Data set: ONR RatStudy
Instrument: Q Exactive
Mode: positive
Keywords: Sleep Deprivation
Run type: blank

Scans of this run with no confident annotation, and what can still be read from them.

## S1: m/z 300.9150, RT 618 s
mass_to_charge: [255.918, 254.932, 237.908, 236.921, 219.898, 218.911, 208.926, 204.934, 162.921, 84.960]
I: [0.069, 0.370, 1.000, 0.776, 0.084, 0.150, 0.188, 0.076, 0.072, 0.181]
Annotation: Reads as inorganic or metal-containing ion.

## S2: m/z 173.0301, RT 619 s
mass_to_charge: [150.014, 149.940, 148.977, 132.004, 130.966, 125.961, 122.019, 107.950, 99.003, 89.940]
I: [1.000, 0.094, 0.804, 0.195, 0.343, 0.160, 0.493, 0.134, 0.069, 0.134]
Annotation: Reads as inorganic or metal-containing ion.

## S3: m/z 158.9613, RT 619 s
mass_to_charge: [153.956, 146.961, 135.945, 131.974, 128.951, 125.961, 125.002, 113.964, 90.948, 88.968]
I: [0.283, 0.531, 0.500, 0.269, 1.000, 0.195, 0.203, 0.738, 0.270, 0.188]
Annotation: Reads as inorganic or metal-containing ion.
